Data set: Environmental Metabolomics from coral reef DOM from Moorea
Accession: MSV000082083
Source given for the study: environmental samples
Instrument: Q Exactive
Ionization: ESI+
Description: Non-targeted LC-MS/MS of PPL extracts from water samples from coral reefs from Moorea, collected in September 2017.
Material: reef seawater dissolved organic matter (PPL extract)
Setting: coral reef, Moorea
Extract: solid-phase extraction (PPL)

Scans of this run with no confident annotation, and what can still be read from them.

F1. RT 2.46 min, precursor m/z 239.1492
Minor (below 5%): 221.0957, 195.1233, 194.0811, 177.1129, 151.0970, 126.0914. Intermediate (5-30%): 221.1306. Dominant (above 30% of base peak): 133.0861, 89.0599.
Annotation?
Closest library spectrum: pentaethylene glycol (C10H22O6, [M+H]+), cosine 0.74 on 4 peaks; too weak to name it. By mass alone: 133.0861 C6H13O3+, 89.0599 C4H9O2+.

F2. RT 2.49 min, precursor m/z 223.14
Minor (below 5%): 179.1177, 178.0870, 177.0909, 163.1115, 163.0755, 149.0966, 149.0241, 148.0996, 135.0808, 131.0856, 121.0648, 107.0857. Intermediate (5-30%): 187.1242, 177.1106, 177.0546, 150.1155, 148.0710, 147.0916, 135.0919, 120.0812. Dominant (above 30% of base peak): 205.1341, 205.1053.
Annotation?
Unassigned.

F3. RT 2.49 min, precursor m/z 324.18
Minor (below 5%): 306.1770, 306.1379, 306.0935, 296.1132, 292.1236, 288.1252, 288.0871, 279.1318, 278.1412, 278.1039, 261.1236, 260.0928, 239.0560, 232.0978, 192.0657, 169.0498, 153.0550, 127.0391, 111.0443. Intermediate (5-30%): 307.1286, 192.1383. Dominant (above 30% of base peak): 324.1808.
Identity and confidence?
By mass alone: 169.0498 C8H9O4+, 153.0550 C8H9O3+, 127.0391 C6H7O3+, 111.0443 C6H7O2+.

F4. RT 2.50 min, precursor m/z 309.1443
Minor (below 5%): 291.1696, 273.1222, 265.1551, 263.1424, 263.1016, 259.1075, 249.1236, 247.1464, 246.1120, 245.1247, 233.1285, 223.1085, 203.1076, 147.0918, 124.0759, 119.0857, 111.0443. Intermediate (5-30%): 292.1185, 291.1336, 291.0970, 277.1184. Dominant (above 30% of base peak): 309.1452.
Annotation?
By mass alone: 147.0918 C9H11N2+, 124.0759 C7H10NO+, 119.0857 C9H11+, 111.0443 C6H7O2+.

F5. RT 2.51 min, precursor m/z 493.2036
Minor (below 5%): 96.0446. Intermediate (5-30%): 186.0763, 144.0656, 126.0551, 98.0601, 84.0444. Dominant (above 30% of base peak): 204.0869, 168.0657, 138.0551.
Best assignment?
By mass alone: 168.0657 C8H10NO3+, 144.0656 C6H10NO3+, 138.0551 C7H8NO2+, 126.0551 C6H8NO2+, 98.0601 C5H8NO+.

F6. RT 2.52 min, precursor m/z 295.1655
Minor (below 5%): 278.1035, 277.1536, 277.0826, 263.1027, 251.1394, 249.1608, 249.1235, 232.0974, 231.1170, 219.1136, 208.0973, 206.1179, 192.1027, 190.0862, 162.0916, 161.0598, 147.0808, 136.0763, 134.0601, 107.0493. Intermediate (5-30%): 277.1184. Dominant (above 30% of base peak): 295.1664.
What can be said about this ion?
Likely calcium adduct ion: CaC9H27N4O4+. Confidence 0.52.

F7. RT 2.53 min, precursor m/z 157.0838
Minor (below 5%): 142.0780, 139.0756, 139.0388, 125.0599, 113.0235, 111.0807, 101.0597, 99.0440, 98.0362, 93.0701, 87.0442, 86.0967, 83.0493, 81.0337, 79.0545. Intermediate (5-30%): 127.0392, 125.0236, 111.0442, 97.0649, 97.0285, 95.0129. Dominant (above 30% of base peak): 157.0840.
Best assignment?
By mass alone: 111.0442 C6H7O2+, 101.0597 C5H9O2+, 97.0285 C5H5O2+, 83.0493 C5H7O+, 81.0337 C5H5O+.

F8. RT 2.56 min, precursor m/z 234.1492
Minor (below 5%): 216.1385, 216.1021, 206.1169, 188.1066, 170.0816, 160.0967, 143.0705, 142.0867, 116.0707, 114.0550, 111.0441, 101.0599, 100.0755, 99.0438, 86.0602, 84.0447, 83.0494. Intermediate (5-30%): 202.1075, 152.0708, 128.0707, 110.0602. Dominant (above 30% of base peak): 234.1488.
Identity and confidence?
By mass alone: 152.0708 C8H10NO2+, 128.0707 C6H10NO2+, 116.0707 C5H10NO2+, 114.0550 C5H8NO2+, 110.0602 C6H8NO+.

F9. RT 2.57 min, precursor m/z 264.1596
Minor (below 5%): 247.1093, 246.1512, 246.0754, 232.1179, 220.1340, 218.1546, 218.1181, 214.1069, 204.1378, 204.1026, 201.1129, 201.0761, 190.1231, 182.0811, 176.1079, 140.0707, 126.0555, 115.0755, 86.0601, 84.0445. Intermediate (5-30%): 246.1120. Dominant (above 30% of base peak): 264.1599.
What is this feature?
By mass alone: 140.0707 C7H10NO2+, 126.0555 C6H8NO2+, 115.0755 C6H11O2+, 86.0601 C4H8NO+, 84.0445 C4H6NO+.

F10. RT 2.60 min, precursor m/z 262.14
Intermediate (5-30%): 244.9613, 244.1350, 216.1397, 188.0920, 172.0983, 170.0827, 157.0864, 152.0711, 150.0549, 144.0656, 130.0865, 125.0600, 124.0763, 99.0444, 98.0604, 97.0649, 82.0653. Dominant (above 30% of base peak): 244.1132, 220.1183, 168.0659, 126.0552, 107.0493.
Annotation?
By mass alone: 168.0659 C8H10NO3+, 157.0864 C8H13O3+, 130.0865 C6H12NO2+, 126.0552 C6H8NO2+, 107.0493 C7H7O+.

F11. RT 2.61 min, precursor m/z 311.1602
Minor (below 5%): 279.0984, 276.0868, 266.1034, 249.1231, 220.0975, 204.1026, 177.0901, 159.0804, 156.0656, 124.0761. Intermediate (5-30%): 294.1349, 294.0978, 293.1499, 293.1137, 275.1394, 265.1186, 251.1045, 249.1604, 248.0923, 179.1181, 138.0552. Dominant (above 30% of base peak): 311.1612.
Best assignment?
By mass alone: 156.0656 C7H10NO3+, 138.0552 C7H8NO2+, 124.0761 C7H10NO+.

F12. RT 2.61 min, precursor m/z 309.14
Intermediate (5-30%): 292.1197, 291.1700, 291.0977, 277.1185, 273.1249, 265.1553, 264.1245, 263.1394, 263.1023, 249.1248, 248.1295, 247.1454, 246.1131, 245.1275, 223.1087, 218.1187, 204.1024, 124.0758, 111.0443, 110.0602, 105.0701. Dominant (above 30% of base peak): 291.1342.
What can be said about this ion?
Likely metal adduct ion. Confidence 0.69.

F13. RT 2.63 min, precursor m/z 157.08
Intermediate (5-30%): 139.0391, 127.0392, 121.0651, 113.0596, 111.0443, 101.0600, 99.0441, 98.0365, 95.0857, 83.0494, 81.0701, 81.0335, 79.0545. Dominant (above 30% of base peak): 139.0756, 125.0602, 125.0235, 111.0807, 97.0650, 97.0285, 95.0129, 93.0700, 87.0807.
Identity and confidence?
By mass alone: 95.0857 C7H11+, 93.0700 C7H9+, 81.0701 C6H9+, 79.0545 C6H7+.

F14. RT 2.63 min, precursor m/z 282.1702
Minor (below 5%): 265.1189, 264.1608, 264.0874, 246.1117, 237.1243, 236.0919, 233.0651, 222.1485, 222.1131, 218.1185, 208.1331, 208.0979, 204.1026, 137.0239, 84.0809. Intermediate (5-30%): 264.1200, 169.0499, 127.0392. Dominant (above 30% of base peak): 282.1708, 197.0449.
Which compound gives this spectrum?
By mass alone: 169.0499 C8H9O4+, 127.0392 C6H7O3+, 84.0809 C5H10N+.

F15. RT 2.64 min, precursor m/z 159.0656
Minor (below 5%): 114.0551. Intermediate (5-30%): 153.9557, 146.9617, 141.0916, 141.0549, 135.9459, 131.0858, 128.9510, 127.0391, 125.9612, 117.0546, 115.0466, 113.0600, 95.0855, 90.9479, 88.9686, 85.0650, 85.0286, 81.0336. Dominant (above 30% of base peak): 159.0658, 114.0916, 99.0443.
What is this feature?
By mass alone: 127.0391 C6H7O3+, 117.0546 C5H9O3+, 113.0600 C6H9O2+, 99.0443 C5H7O2+, 85.0286 C4H5O2+.
